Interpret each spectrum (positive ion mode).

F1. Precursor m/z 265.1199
95.0836, 172 | 96.0794, 120 | 103.0546, 208 "C8H7+"
107.0500, 1000 "C7H7O+" | 108.0799, 160 "C7H10N+" | 122.0834, 188 "C7H10N2+•"
138.0795, 160 "C7H10N2O+•" | 159.0782, 116
Annotation: Tentative composition C13H17N2O4+. RT = 231 s

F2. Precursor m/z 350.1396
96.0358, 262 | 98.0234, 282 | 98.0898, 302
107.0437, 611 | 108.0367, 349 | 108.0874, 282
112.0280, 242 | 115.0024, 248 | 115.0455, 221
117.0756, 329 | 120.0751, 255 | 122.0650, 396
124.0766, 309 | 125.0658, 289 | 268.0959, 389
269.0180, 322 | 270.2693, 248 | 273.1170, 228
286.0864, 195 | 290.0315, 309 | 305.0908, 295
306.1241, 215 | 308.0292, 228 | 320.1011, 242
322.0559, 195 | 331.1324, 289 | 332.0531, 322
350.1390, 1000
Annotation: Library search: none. No confident formula. Low-mass fragments fit 124.0766 C7H10NO+, 115.0024 C4H3O4+, 98.0234 C4H4NO2+. RT = 233 s

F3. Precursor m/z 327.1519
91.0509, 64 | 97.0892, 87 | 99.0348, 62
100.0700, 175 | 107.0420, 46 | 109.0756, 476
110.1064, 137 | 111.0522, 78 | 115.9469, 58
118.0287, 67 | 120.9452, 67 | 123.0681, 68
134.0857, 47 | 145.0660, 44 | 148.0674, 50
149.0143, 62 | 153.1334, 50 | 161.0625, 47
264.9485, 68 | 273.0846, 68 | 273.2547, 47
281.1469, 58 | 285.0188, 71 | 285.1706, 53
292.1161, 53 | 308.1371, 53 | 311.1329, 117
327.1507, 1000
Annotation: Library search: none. No confident formula. Losses from the precursor: CH2O2 to 281.1469. RT = 234 s

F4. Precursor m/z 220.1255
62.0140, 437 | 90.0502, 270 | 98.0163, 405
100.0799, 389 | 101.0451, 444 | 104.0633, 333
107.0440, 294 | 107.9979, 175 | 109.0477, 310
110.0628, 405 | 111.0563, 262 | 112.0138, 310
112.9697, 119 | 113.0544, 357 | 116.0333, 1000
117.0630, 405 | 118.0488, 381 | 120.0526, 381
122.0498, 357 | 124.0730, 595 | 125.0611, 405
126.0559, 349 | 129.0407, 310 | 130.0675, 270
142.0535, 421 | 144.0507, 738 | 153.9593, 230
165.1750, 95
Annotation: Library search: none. No confident formula. RT = 243 s

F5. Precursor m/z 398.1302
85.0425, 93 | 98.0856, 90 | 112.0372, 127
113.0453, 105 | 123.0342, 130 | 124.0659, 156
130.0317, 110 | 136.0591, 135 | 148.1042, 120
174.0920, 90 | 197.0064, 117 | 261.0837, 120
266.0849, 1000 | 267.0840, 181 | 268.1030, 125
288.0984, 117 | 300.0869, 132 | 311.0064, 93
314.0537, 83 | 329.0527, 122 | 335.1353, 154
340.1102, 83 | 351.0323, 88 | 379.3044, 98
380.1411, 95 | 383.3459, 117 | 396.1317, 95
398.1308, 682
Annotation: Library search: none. No confident formula. Losses from the precursor: C5H8O4 to 266.0849. RT = 256 s

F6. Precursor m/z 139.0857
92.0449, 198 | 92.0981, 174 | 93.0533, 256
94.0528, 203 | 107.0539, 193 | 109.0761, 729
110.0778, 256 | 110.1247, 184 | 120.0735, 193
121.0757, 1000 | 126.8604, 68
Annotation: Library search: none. No confident formula. Losses from the precursor: H2O to 121.0757. Low-mass fragments fit 109.0761 C6H9N2+. RT = 266 s

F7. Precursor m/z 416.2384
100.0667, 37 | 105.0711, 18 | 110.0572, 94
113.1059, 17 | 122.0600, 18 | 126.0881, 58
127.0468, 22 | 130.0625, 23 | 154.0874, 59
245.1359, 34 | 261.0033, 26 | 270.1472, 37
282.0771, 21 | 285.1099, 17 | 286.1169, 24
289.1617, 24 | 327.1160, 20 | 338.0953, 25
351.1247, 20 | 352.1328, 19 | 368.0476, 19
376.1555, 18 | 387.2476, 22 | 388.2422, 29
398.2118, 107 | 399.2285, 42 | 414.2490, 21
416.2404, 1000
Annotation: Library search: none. No confident formula. Losses from the precursor: CO to 388.2422. Low-mass fragments fit 154.0874 C8H12NO2+, 105.0711 C8H9+. RT = 267 s

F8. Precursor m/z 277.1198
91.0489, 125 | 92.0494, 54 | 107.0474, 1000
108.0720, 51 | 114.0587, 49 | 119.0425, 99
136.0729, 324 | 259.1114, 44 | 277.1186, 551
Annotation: Tentative composition C14H17N2O4+. This scan alone may not settle the call. RT = 268 s

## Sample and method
Source: Streptomyces
Instrument: GCT
Setting: marine sponge-associated
Material: bacterial culture isolated from marine sponge
Study: Streptomyces from around Sabang island
